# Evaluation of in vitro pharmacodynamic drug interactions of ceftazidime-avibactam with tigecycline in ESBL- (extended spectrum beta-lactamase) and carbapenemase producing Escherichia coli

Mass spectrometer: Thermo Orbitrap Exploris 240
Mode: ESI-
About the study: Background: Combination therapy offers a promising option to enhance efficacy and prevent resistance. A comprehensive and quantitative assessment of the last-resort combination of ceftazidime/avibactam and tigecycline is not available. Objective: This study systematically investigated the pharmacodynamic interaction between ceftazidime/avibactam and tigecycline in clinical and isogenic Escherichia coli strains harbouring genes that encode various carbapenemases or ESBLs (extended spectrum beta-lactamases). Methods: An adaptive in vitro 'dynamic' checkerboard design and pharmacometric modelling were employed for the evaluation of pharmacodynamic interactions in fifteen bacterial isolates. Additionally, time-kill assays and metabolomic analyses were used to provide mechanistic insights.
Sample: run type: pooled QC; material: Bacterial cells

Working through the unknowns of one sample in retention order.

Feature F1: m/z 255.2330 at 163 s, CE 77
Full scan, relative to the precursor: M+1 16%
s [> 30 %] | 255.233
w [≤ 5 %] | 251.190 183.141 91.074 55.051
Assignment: Ion formula C16H31O2-; adduct and structure open. May be an in-source fragment.

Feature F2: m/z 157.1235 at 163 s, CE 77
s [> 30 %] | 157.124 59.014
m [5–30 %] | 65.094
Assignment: Likely formula C9H18O2 ([M-H]-, ion C9H17O2-). A better scan would help confirm this. (p = 0.89) The spectrum may be mixed.
Structure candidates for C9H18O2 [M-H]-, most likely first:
Heptyl acetate, CCCCCCCOC(C)=O 19%
not listed 81%
Peak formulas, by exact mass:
157.124 C9H17O2- precursor
59.014 C2H3O2-

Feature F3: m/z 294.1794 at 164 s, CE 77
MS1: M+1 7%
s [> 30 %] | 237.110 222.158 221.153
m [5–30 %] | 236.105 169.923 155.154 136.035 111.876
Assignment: Ion formula C17H25O4-; adduct and structure open. What was isolated is the M+1 isotope of that ion.

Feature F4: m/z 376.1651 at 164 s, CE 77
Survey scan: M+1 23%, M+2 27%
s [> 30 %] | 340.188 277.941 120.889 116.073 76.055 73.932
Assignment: Ion formula probably C16H27ClN3O5-. This ion alone may not settle the call. Some main peaks are unassigned, so the spectrum may be mixed.

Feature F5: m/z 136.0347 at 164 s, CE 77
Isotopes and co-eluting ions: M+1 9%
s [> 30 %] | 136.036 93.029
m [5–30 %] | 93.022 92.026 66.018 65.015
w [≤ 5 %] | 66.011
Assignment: Ion formula C5H3N4O-; adduct and structure open. What was isolated is the M+1 isotope of that ion.

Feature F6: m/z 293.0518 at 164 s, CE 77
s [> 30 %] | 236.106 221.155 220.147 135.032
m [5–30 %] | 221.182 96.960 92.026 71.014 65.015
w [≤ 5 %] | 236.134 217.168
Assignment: No confident match or formula. The spectrum may be mixed.

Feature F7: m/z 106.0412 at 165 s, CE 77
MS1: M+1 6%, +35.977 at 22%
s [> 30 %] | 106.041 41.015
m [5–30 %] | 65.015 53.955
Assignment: Likely formula C5H5N3 ([M-H]-, ion C5H4N3-). (p = 0.89).
Peak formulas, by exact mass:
106.041 C5H4N3- precursor
65.015 C3HN2-

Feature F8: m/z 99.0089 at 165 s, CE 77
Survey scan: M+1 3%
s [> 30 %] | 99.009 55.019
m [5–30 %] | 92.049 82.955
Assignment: Likely formula C4H4O3 ([M-H]-, ion C4H3O3-). (p = 0.87).
Structure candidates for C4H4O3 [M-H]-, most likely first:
Succinic anhydride, O=C1CCC(=O)O1 34%
not listed 66%
Peak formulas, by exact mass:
99.009 C4H3O3- precursor
55.019 C3H3O-

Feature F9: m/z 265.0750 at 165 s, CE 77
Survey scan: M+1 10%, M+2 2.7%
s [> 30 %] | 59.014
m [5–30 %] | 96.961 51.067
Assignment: Likely formula C10H18O6S ([M-H]-, ion C10H17O6S-). (p = 0.71).
Peak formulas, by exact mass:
96.961 HO4S-
59.014 C2H3O2-

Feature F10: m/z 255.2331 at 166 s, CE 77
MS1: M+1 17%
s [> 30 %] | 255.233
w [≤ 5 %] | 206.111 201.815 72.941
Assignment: Ion formula C16H31O2-; adduct and structure open. May be an in-source fragment.

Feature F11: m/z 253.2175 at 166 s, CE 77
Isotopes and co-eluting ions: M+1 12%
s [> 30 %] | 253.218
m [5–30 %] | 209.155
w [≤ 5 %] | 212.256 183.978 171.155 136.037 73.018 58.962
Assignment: Ion formula C16H29O2-; adduct and structure open. May be an in-source fragment.

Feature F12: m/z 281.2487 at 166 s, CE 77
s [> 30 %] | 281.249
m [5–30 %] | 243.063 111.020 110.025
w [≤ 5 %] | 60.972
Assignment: Ion formula probably C18H33O2-. May be an in-source fragment. The spectrum may be mixed.

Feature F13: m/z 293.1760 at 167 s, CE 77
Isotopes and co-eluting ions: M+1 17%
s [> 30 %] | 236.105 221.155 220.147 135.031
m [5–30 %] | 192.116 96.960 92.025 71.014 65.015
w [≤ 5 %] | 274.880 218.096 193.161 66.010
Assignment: Ion formula C17H25O4-; adduct and structure open. (p = 1.00).
Peak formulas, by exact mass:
236.105 C13H16O4-•
221.155 C14H21O2-
220.147 C14H20O2-•
71.014 C3H3O2-

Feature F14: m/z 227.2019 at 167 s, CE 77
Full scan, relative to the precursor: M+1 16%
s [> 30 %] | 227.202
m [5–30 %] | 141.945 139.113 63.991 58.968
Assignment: Ion formula C14H27O2-; adduct and structure open. May be an in-source fragment.

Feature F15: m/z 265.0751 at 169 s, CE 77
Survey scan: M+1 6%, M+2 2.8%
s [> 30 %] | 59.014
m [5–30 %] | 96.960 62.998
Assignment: Likely formula C10H18O6S ([M-H]-, ion C10H17O6S-). (p = 0.71).
Peak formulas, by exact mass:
96.960 HO4S-
59.014 C2H3O2-

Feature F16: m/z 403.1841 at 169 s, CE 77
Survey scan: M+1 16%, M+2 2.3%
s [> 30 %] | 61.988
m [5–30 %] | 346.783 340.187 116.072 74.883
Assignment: Tentative formulas, best first: C16H27N4O8- (score 0.25, explains 72%).
